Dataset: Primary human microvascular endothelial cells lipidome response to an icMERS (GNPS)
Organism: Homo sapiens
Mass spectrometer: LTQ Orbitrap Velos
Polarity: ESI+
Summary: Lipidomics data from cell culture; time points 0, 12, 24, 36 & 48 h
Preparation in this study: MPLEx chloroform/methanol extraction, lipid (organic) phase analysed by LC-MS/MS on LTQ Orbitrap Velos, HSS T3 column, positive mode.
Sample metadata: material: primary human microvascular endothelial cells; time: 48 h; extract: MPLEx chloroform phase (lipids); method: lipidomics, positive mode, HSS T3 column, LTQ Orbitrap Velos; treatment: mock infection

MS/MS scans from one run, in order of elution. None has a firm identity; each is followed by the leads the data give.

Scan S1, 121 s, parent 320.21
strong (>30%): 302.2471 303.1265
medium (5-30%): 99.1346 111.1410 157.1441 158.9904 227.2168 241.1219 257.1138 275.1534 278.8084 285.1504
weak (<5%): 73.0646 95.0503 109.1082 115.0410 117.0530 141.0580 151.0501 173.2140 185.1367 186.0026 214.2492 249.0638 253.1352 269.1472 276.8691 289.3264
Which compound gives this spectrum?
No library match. Formula: undetermined. By mass alone: 157.1441 C7H17N4+.

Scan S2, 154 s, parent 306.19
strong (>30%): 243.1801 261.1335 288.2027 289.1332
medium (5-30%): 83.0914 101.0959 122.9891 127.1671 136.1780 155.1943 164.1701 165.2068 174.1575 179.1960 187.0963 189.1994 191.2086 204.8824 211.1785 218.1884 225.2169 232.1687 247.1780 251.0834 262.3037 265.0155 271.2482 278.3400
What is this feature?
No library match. Formula: undetermined. By mass alone: 101.0959 C6H13O+.

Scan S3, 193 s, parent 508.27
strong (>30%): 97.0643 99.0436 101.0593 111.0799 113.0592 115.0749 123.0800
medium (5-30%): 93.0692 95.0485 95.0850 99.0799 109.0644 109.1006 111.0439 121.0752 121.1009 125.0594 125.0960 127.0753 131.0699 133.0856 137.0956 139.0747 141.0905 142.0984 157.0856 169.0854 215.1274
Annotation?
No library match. Formula: undetermined. By mass alone: 157.0856 C8H13O3+, 141.0905 C8H13O2+, 137.0956 C9H13O+, 133.0856 C6H13O3+, 131.0699 C6H11O3+, 127.0753 C7H11O2+, 125.0960 C8H13O+, 125.0594 C7H9O2+, 123.0800 C8H11O+, 121.1009 C9H13+, 121.0752 C7H9N2+, 115.0749 C6H11O2+, 113.0592 C6H9O2+, 111.0799 C7H11O+, 111.0439 C6H7O2+, 109.1006 C8H13+, 109.0644 C7H9O+, 101.0593 C5H9O2+, 99.0799 C6H11O+, 99.0436 C5H7O2+, 97.0643 C6H9O+, 95.0850 C7H11+, 93.0692 C7H9+.

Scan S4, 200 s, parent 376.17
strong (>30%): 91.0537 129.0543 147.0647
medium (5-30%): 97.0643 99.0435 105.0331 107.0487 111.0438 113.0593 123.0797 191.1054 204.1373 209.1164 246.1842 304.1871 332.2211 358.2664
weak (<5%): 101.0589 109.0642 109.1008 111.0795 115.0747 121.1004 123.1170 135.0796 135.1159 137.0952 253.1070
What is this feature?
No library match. Formula: undetermined. By mass alone: 129.0543 C6H9O3+, 113.0593 C6H9O2+, 111.0438 C6H7O2+, 107.0487 C7H7O+, 97.0643 C6H9O+, 91.0537 C7H7+. Possible markers: 91.0537 (benzyl or tropylium).

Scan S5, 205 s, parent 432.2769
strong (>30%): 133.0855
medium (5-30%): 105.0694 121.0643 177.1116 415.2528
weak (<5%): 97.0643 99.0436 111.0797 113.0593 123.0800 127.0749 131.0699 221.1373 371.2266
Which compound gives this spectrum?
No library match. Formula: undetermined. By mass alone: 133.0855 C6H13O3+, 121.0643 C8H9O+, 105.0694 C8H9+. Possible markers: 133.0855 (polyethylene glycol unit).

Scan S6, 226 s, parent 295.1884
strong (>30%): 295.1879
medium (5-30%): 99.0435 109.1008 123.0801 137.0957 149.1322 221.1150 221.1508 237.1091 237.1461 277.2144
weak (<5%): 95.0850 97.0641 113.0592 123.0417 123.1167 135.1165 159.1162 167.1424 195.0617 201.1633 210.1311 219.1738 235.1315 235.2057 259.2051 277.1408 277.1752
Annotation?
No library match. Formula: undetermined. By mass alone: 167.1424 C11H19O+, 159.1162 C12H15+, 149.1322 C11H17+, 137.0957 C9H13O+, 135.1165 C10H15+, 123.1167 C9H15+, 123.0801 C8H11O+, 113.0592 C6H9O2+, 109.1008 C8H13+, 99.0435 C5H7O2+, 95.0850 C7H11+.

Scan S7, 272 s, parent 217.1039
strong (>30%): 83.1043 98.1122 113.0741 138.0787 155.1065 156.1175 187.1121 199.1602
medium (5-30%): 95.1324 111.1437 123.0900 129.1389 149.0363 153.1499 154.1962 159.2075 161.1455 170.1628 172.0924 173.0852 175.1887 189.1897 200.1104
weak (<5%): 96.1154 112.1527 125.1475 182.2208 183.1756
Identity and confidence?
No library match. Formula: undetermined.

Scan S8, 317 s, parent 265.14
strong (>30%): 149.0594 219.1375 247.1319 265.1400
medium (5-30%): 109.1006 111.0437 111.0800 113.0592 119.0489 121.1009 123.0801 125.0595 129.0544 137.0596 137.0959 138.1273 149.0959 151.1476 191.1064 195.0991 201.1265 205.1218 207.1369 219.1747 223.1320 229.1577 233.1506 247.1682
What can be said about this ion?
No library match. Formula: undetermined. By mass alone: 151.1476 C11H19+, 137.0959 C9H13O+, 129.0544 C6H9O3+, 125.0595 C7H9O2+, 123.0801 C8H11O+, 121.1009 C9H13+, 113.0592 C6H9O2+, 111.0800 C7H11O+, 111.0437 C6H7O2+, 109.1006 C8H13+.

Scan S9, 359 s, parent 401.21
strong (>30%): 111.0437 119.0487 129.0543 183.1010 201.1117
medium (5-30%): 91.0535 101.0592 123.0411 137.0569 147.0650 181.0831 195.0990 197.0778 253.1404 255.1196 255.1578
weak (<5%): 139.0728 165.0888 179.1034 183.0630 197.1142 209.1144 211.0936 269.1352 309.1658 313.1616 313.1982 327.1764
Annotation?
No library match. Formula: undetermined. By mass alone: 129.0543 C6H9O3+, 111.0437 C6H7O2+, 101.0592 C5H9O2+, 91.0535 C7H7+.

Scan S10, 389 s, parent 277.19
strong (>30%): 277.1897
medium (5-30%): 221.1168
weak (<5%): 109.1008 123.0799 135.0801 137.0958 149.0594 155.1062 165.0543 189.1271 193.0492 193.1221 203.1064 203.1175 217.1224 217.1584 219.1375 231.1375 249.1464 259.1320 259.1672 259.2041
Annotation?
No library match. Formula: undetermined. By mass alone: 155.1062 C9H15O2+, 109.1008 C8H13+.

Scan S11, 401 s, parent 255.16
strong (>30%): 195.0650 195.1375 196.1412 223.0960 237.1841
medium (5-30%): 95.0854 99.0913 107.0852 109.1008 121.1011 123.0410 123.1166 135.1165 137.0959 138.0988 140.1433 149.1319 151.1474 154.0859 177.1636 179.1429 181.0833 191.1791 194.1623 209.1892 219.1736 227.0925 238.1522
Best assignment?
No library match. Formula: undetermined. By mass alone: 151.1474 C11H19+, 149.1319 C11H17+, 137.0959 C9H13O+, 135.1165 C10H15+, 123.1166 C9H15+, 121.1011 C9H13+, 109.1008 C8H13+, 107.0852 C8H11+, 99.0913 C5H11N2+, 95.0854 C7H11+.

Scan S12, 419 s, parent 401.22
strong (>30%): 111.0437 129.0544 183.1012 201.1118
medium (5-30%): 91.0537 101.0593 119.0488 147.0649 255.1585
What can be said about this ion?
The ion at 201.1118 would be the monomer if this is a proton-bound dimer. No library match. Formula: undetermined. By mass alone: 147.0649 C6H11O4+, 129.0544 C6H9O3+, 111.0437 C6H7O2+, 101.0593 C5H9O2+, 91.0537 C7H7+.

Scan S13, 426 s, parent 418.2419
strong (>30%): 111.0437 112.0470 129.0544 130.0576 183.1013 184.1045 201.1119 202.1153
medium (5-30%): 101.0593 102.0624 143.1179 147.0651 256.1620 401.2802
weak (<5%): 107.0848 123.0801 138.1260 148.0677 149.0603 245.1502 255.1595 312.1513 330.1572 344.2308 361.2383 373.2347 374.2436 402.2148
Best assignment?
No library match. Formula: undetermined. By mass alone: 143.1179 C7H15N2O+, 129.0544 C6H9O3+, 111.0437 C6H7O2+, 101.0593 C5H9O2+.

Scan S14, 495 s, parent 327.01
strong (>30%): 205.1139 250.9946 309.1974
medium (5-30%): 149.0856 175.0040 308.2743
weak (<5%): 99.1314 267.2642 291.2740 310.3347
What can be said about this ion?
Reads as inorganic or metal-containing ion. This scan alone may not settle the call. Estimated probability 0.78.

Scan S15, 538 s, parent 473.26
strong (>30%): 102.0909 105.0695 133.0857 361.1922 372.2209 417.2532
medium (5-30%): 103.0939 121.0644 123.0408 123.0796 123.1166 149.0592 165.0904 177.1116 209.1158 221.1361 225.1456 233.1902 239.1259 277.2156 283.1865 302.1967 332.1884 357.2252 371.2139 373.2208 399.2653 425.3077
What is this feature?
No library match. Formula: undetermined. By mass alone: 133.0857 C6H13O3+, 123.1166 C9H15+, 121.0644 C8H9O+, 105.0695 C8H9+, 102.0909 C5H12NO+. Possible markers: 133.0857 (polyethylene glycol unit).
